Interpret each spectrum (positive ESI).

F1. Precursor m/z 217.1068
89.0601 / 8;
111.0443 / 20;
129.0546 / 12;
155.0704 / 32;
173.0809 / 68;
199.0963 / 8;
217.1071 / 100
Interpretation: [M+H]+ of C10H16O5; best candidate, uncertain: Lactone G (AA-DEG), O=C1CCCCC(=O)OCCOCCO1. A better scan would help confirm this. Eluted at 20.1 min.
Candidates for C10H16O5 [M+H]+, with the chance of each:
0.58 Lactone G (AA-DEG), O=C1CCCCC(=O)OCCOCCO1
0.42 something else
Annotated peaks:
m/z 89.0601 C4H9O2+
m/z 111.0443 C6H7O2+
m/z 129.0546 C6H9O3+ (C4H8O2 lost)
m/z 155.0704 C8H11O3+ (C2H6O2 lost)
m/z 173.0809 C8H13O4+ (C2H4O lost)
m/z 199.0963 C10H15O4+ (H2O lost)
m/z 217.1071 C10H17O5+ (precursor)

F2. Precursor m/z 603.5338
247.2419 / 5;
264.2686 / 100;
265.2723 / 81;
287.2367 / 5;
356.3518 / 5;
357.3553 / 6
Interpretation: Ion formula C39H71O4+; adduct and structure open. Some main peaks are unassigned, so the spectrum may be mixed. Eluted at 19.9 min.

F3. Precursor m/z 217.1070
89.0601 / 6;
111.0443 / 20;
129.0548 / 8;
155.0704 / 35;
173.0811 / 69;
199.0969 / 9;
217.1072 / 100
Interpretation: [M+H]+ of C10H16O5; best candidate, uncertain: Lactone G (AA-DEG), O=C1CCCCC(=O)OCCOCCO1. A better scan would help confirm this. Eluted at 19.7 min.
Candidates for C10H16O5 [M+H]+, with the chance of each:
0.58 Lactone G (AA-DEG), O=C1CCCCC(=O)OCCOCCO1
0.42 something else
Annotated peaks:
m/z 89.0601 C4H9O2+
m/z 111.0443 C6H7O2+
m/z 129.0548 C6H9O3+ (C4H8O2 lost)
m/z 155.0704 C8H11O3+ (C2H6O2 lost)
m/z 173.0811 C8H13O4+ (C2H4O lost)
m/z 199.0969 C10H15O4+ (H2O lost)
m/z 217.1072 C10H17O5+ (precursor)

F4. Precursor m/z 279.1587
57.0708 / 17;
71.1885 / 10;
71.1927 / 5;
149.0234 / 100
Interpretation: Tentatively Dibutyl phthalate, CCCCOC(=O)c1ccccc1C(=O)OCCCC or a related isomer (C16H22O4, [M+H]+). Class: Benzene and substituted derivatives. Eluted at 19.7 min.
Candidates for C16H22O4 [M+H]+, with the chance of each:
0.41 Dibutyl phthalate, CCCCOC(=O)c1ccccc1C(=O)OCCCC
0.11 Diisobutyl phthalate, CC(C)COC(=O)c1ccccc1C(=O)OCC(C)C
0.07 MEHP, CCCCC(CC)COC(=O)c1ccccc1C(=O)O
0.06 Octyl hydrogen phthalate, CCCCCCCCOC(=O)c1ccccc1C(=O)O
0.35 something else
Annotated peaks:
m/z 57.0708 C4H9+
m/z 149.0234 C8H5O3+

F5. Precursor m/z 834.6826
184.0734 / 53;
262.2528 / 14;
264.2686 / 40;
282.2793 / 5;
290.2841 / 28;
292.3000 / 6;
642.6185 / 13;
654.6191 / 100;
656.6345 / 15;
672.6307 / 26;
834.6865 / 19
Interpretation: Neutral losses: C6H10O5 to 672.6307, C6H12O6 to 654.6191. No formula scored well. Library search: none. Eluted at 19.9 min.

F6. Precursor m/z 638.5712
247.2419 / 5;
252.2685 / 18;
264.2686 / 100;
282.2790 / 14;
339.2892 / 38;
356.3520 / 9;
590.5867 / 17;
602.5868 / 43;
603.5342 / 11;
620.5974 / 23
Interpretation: Tentative composition C39H76NO5+. Eluted at 19.8 min.
Annotated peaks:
m/z 247.2419 C18H31+
m/z 252.2685 C17H34N+
m/z 264.2686 C18H34N+
m/z 282.2790 C18H36NO+
m/z 339.2892 C21H39O3+
m/z 356.3520 C22H46NO2+
m/z 603.5342 C39H71O4+ (H2O + NH3 lost)

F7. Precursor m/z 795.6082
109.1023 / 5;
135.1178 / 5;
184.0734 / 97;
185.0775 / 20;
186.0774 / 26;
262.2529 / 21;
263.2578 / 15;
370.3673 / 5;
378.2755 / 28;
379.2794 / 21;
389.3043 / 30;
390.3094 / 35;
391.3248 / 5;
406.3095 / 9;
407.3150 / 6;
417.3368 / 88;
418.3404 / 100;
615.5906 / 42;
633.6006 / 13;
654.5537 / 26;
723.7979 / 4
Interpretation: Tentative composition C46H85NO7P+. The selected precursor is its M+1 isotope peak. Eluted at 19.8 min.

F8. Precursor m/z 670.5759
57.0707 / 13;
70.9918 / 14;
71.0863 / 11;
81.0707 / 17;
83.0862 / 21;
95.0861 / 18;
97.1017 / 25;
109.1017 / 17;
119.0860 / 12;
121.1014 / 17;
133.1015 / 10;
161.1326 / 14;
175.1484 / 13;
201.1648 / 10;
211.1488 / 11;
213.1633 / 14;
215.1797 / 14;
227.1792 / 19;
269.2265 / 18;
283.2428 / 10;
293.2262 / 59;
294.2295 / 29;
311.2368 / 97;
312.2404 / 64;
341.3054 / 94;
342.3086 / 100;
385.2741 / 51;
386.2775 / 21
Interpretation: Tentative composition C43H76NO4+. Eluted at 19.7 min.
Annotated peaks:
m/z 57.0707 C4H9+
m/z 71.0863 C5H11+
m/z 81.0707 C6H9+
m/z 83.0862 C6H11+
m/z 95.0861 C7H11+
m/z 97.1017 C7H13+
m/z 109.1017 C8H13+
m/z 119.0860 C9H11+
m/z 121.1014 C9H13+
m/z 133.1015 C10H13+
m/z 161.1326 C12H17+
m/z 175.1484 C13H19+
m/z 211.1488 C16H19+
m/z 213.1633 C16H21+
m/z 215.1797 C16H23+
m/z 227.1792 C17H23+
m/z 269.2265 C20H29+
m/z 283.2428 C21H31+
m/z 293.2262 C22H29+
m/z 311.2368 C22H31O+
m/z 341.3054 C21H41O3+
m/z 385.2741 C25H37O3+

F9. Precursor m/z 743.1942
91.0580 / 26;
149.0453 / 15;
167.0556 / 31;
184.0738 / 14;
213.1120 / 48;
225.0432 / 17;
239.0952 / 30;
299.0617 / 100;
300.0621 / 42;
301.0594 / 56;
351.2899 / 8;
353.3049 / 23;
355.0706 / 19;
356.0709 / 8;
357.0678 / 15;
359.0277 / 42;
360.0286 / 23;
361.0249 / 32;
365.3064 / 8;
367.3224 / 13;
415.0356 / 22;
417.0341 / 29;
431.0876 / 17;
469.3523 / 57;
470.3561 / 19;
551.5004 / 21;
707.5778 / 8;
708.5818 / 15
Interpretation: Likely siloxane background ion. Eluted at 19.7 min.

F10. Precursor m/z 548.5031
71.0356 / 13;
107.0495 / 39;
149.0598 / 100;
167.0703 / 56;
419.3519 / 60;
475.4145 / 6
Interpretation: [M+NH4]+ of C35H62O3; probably Irganox 1076, CCCCCCCCCCCCCCCCCCOC(=O)CCc1cc(C(C)(C)C)c(O)c(C(C)(C)C)c1 or a near isomer. Class: Fatty Acyls. Eluted at 20.1 min.
Candidates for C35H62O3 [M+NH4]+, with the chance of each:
0.39 Irganox 1076, CCCCCCCCCCCCCCCCCCOC(=O)CCc1cc(C(C)(C)C)c(O)c(C(C)(C)C)c1
0.61 something else
Annotated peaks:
m/z 107.0495 C7H7O+
m/z 149.0598 C9H9O2+
m/z 167.0703 C9H11O3+
m/z 419.3519 C27H47O3+
m/z 475.4145 C31H55O3+ (C4H11N lost)

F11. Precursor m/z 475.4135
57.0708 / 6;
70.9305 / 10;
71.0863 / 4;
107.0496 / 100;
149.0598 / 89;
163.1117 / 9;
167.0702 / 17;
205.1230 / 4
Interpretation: [M+H]+ of C31H54O3; probably octadecyl 3-(3-tert-butyl-4-hydroxyphenyl)propanoate, CCCCCCCCCCCCCCCCCCOC(=O)CCc1ccc(O)c(C(C)(C)C)c1 or a near isomer. Eluted at 19.7 min.
Candidates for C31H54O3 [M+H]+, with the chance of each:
0.71 octadecyl 3-(3-tert-butyl-4-hydroxyphenyl)propanoate, CCCCCCCCCCCCCCCCCCOC(=O)CCc1ccc(O)c(C(C)(C)C)c1
0.04 tetradecyl 3-(3,5-ditert-butyl-4-hydroxyphenyl)propanoate, CCCCCCCCCCCCCCOC(=O)CCc1cc(C(C)(C)C)c(O)c(C(C)(C)C)c1
0.25 something else
Annotated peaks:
m/z 57.0708 C4H9+
m/z 71.0863 C5H11+
m/z 107.0496 C7H7O+
m/z 149.0598 C9H9O2+
m/z 163.1117 C11H15O+
m/z 167.0702 C9H11O3+
m/z 205.1230 C13H17O2+

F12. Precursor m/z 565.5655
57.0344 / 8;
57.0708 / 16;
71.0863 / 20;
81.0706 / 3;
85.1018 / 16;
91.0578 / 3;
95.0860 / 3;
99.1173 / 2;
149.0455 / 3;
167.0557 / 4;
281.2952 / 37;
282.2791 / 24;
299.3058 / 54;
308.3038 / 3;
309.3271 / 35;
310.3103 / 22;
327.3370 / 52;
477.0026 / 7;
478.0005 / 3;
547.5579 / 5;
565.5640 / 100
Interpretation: Likely formula C36H72N2O2 ([M+H]+, ion C36H73N2O2+). Eluted at 19.7 min.
Candidates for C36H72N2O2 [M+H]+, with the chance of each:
0.39 N-[2-(hexadecanoylamino)ethyl]octadecanamide, CCCCCCCCCCCCCCCCCC(=O)NCCNC(=O)CCCCCCCCCCCCCCC
0.07 N-ethyl-N'-hexadecanoyloctadecanehydrazide, CCCCCCCCCCCCCCCCCC(=O)N(CC)NC(=O)CCCCCCCCCCCCCCC
0.06 N-[4-(hexadecanoylamino)butyl]hexadecanamide, CCCCCCCCCCCCCCCC(=O)NCCCCNC(=O)CCCCCCCCCCCCCCC
0.48 something else
Annotated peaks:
m/z 57.0344 C3H5O+
m/z 57.0708 C4H9+
m/z 71.0863 C5H11+
m/z 81.0706 C6H9+
m/z 85.1018 C6H13+
m/z 95.0860 C7H11+
m/z 99.1173 C7H15+
m/z 281.2952 C18H37N2+
m/z 282.2791 C18H36NO+
m/z 299.3058 C18H39N2O+
m/z 309.3271 C20H41N2+
m/z 310.3103 C20H40NO+
m/z 327.3370 C20H43N2O+
m/z 547.5579 C36H71N2O+ (H2O lost)
m/z 565.5640 C36H73N2O2+ (precursor)

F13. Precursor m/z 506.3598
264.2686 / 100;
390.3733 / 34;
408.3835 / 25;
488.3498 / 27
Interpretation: Probably CerP 26:1;O2, C26H52NO6P, as [M+H]+. Eluted at 19.9 min.
Annotated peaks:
m/z 264.2686 C18H34N+
m/z 408.3835 C26H50NO2+ (H3PO4 lost)
m/z 488.3498 C26H51NO5P+ (H2O lost)

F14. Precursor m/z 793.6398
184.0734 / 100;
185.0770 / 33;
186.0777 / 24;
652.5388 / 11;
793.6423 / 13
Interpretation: Likely formula C43H86NO8P ([M+NH4]+, ion C43H90N2O8P+). Class: Glycerophospholipids. Eluted at 19.7 min.

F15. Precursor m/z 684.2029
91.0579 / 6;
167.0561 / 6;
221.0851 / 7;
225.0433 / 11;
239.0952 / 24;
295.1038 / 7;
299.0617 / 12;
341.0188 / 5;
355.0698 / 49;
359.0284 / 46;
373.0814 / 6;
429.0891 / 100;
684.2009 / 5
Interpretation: Likely siloxane background ion. Eluted at 19.7 min.

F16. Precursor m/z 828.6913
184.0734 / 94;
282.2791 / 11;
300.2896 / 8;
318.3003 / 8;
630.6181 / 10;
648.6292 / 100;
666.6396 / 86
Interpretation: Neutral losses: C6H10O5 to 666.6396, C6H12O6 to 648.6292. No formula scored well. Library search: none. Eluted at 19.6 min.

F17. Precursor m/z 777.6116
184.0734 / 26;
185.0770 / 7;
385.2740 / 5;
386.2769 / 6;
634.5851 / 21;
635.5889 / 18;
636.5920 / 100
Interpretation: Tentative composition C42H86N2O8P+. This ion alone may not settle the call. Eluted at 19.9 min.
Annotated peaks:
m/z 385.2740 C25H37O3+
m/z 636.5920 C40H78NO4+

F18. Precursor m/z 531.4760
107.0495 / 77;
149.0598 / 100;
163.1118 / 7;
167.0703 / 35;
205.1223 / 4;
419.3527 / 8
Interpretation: [M+H]+ of C35H62O3; probably Irganox 1076, CCCCCCCCCCCCCCCCCCOC(=O)CCc1cc(C(C)(C)C)c(O)c(C(C)(C)C)c1 or a near isomer. Eluted at 19.7 min.
Candidates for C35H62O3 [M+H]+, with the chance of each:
0.77 Irganox 1076, CCCCCCCCCCCCCCCCCCOC(=O)CCc1cc(C(C)(C)C)c(O)c(C(C)(C)C)c1
0.04 octadecyl 3-[3,5-di(butan-2-yl)-4-hydroxyphenyl]propanoate, CCCCCCCCCCCCCCCCCCOC(=O)CCc1cc(C(C)CC)c(O)c(C(C)CC)c1
0.19 something else
Annotated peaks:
m/z 107.0495 C7H7O+
m/z 149.0598 C9H9O2+
m/z 163.1118 C11H15O+
m/z 167.0703 C9H11O3+
m/z 205.1223 C13H17O2+
m/z 419.3527 C27H47O3+

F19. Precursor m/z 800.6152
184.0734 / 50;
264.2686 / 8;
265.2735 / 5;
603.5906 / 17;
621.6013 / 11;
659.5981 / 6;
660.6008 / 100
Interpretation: Ion formula C45H87NO8P+; adduct and structure open. Eluted at 20.0 min.

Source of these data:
Organism or sample type: Mus musculus
MS platform: Q Exactive
Genotype: wild type
Material: whole brain
Extract: chloroform lipid extract, 3x diluted
Study: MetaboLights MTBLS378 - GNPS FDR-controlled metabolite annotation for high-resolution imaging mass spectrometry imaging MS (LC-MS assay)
